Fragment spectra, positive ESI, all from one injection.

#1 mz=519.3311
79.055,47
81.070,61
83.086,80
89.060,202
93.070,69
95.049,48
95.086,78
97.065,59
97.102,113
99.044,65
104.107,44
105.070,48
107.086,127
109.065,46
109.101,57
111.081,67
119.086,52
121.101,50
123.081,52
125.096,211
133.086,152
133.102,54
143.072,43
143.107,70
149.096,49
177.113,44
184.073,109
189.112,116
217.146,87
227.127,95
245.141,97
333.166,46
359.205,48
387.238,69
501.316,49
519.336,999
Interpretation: Fragments with one fitting formula: 125.096 C8H13O+, 107.086 C8H11+, 97.102 C7H13+, 89.060 C4H9O2+, 83.086 C6H11+. Possible markers: 89.060 (polyethylene glycol unit). Elutes at 4.4 min.

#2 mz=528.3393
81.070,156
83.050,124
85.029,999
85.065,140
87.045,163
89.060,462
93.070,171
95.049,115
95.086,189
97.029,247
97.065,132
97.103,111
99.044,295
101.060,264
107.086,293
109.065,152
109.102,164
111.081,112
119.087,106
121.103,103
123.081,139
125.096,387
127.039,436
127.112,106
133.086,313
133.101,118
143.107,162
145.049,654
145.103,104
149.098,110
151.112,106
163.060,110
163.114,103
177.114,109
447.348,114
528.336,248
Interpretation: Fragments with one fitting formula: 125.096 C8H13O+, 107.086 C8H11+, 99.044 C5H7O2+, 89.060 C4H9O2+, 85.029 C4H5O2+. Possible markers: 89.060 (polyethylene glycol unit). Elutes at 4.4 min.

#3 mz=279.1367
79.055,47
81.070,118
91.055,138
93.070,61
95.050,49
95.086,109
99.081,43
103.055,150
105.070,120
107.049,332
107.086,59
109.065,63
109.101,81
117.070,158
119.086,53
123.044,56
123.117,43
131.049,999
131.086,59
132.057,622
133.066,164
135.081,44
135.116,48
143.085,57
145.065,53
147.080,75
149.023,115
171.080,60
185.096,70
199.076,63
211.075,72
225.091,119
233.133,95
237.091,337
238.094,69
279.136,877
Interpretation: Neutral losses: C3H6 to 237.091. Candidate ion formulas, none certain: C19H19O2+, score 0.73; C11H23N2O4S+, score 0.20. Assuming C19H19O2+: peaks explained: 237.091 C16H13O2+, 131.049 C9H7O+. Elutes at 4.4 min.

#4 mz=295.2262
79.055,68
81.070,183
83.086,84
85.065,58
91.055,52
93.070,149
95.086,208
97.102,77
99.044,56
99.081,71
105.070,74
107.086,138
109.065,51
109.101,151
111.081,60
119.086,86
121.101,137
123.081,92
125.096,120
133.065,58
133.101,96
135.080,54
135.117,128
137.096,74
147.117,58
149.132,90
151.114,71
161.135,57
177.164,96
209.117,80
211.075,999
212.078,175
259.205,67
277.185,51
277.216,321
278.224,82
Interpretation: Neutral losses: H2O to 277.216. Main product ions: 277.216 C18H29O2+, 109.101 C8H13+, 95.086 C7H11+, 81.070 C6H9+. C18H31O3+; most likely C18H30O3 as [M+H]+. No structure assigned. Elutes at 4.4 min.

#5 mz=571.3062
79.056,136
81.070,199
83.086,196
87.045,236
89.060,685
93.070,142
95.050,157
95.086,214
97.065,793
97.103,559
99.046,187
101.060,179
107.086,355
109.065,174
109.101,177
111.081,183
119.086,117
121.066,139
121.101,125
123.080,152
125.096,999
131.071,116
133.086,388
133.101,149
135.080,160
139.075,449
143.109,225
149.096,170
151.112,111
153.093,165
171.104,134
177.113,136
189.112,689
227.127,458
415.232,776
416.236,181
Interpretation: Fragments with one fitting formula: 125.096 C8H13O+, 107.086 C8H11+, 97.065 C6H9O+, 95.086 C7H11+, 89.060 C4H9O2+. Possible markers: 89.060 (polyethylene glycol unit). Candidate ion formulas, none certain: C24H47N2O13+, score 0.09. Elutes at 4.4 min.

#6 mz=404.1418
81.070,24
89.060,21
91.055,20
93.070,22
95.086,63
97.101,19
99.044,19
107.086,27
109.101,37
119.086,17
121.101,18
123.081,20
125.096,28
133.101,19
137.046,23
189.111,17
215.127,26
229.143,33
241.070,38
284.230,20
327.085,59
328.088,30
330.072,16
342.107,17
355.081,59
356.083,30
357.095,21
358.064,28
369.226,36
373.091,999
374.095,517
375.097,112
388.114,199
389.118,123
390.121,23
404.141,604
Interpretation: C21H23O8+; most likely C21H22O8 as [M+H]+. No structure assigned. The selected precursor is its M+1 isotope peak. Elutes at 4.4 min.

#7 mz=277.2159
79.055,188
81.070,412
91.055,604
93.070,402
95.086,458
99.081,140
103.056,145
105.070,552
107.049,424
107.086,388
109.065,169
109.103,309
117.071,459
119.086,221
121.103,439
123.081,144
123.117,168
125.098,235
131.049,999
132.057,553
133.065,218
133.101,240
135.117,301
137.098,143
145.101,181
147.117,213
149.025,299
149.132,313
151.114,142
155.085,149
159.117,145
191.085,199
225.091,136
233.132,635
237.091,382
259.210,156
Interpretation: Fragments with one fitting formula: 107.049 C7H7O+, 105.070 C8H9+, 95.086 C7H11+, 91.055 C7H7+, 81.070 C6H9+. Possible markers: 91.055 (benzyl or tropylium). Elutes at 4.4 min.

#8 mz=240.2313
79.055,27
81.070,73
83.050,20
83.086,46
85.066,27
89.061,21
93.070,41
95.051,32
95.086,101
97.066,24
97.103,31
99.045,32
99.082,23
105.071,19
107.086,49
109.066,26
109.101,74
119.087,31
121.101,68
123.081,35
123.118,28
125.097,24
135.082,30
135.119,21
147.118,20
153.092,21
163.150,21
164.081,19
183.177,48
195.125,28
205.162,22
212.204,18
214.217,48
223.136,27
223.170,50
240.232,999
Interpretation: Assigned ions: 121.101 C9H13+, 109.101 C8H13+, 95.086 C7H11+, 81.070 C6H9+. Best ion formula, uncertain: C15H30NO+. Elutes at 4.4 min.

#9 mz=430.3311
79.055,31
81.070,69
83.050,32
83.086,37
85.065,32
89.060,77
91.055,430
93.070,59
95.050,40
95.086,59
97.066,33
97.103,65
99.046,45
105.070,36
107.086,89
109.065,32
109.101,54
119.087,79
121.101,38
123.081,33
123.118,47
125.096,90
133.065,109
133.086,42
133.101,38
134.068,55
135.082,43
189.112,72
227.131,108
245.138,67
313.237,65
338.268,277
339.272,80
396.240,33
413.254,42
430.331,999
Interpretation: Fragments with one fitting formula: 125.096 C8H13O+, 107.086 C8H11+, 91.055 C7H7+, 89.060 C4H9O2+, 81.070 C6H9+. Possible markers: 91.055 (benzyl or tropylium), 89.060 (polyethylene glycol unit). Candidate ion formulas, none certain: C27H44NO3+, score 0.66. The first would be C27H43NO3 as [M+H]+. Elutes at 4.4 min.

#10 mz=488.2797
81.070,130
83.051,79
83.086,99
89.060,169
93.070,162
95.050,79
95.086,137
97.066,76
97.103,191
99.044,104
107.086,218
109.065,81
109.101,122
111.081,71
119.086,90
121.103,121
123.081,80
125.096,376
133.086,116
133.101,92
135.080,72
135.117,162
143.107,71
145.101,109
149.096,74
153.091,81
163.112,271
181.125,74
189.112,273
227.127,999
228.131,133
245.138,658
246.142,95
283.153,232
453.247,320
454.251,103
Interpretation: Fragments with one fitting formula: 135.117 C10H15+, 125.096 C8H13O+, 107.086 C8H11+, 93.070 C7H9+, 89.060 C4H9O2+. Possible markers: 89.060 (polyethylene glycol unit). Elutes at 4.4 min.

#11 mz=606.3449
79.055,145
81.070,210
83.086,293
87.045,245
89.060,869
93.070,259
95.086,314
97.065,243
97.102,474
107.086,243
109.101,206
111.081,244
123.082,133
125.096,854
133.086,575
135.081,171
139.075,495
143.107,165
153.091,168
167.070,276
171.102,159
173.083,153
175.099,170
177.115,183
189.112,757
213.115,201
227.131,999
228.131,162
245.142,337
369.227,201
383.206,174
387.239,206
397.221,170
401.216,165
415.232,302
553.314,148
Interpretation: Best ion formula, uncertain: C29H52NO12+. Elutes at 4.4 min.

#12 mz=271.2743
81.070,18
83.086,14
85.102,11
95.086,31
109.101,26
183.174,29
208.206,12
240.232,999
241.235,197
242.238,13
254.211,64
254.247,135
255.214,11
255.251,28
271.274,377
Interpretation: Neutral losses: NH3 to 254.247, CH5N to 240.232. Tentatively N-[3-(methylamino)propyl]dodecanamide, CCCCCCCCCCCC(=O)NCCCNC or a related isomer (C16H34N2O, [M+H]+). Elutes at 4.4 min.
Chance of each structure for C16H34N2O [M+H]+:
  N-[3-(methylamino)propyl]dodecanamide, CCCCCCCCCCCC(=O)NCCCNC 0.65
  not listed 0.35

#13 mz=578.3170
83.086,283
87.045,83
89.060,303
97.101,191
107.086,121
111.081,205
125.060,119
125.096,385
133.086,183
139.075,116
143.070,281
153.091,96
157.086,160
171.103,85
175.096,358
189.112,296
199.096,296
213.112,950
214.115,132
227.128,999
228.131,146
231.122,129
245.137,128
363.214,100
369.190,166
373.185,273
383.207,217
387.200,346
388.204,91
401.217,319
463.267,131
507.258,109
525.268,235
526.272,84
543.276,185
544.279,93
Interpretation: Assigned ions: 227.128 C12H19O4+, 213.112 C11H17O4+, 125.096 C8H13O+. Best ion formula, uncertain: C27H48NO12+. Elutes at 4.4 min.

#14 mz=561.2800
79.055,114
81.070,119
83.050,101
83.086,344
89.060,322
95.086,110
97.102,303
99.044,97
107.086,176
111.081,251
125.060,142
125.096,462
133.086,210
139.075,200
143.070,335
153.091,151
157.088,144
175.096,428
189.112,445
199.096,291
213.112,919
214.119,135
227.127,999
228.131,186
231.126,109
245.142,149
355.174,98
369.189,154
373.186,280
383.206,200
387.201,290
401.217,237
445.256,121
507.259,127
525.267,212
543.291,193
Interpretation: Fragments with one fitting formula: 111.081 C7H11O+, 107.086 C8H11+, 97.102 C7H13+, 89.060 C4H9O2+, 83.086 C6H11+. Possible markers: 89.060 (polyethylene glycol unit). Candidate ion formulas, none certain: C27H46O10P+, score 0.26; C29H41N2O9+, score 0.17. Elutes at 4.4 min.

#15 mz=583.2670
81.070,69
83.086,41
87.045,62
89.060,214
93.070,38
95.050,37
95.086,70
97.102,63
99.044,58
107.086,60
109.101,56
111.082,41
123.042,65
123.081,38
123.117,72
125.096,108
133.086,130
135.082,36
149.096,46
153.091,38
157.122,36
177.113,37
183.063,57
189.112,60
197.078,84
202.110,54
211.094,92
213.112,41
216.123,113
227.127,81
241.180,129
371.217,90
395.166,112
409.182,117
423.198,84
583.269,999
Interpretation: Fragments with one fitting formula: 123.117 C9H15+, 97.102 C7H13+, 95.086 C7H11+, 89.060 C4H9O2+, 81.070 C6H9+. Possible markers: 89.060 (polyethylene glycol unit). Elutes at 4.4 min.

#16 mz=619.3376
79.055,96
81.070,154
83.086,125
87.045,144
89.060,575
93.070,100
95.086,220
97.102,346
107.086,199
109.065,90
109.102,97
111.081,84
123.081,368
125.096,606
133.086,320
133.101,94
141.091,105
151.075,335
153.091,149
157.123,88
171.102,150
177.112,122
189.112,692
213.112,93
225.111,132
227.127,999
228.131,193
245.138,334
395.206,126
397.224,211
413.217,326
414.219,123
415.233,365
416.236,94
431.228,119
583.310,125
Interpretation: Fragments with one fitting formula: 125.096 C8H13O+, 123.081 C8H11O+, 97.102 C7H13+, 95.086 C7H11+, 89.060 C4H9O2+. Possible markers: 89.060 (polyethylene glycol unit). Elutes at 4.4 min.

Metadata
Listed for the study as a whole: Homo sapiens, environmental samples
MS platform: Orbitrap (Q-Exactive)
Study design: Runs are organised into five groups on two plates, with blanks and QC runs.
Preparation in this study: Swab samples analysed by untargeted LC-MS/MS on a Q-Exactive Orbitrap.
Material: swab
MassIVE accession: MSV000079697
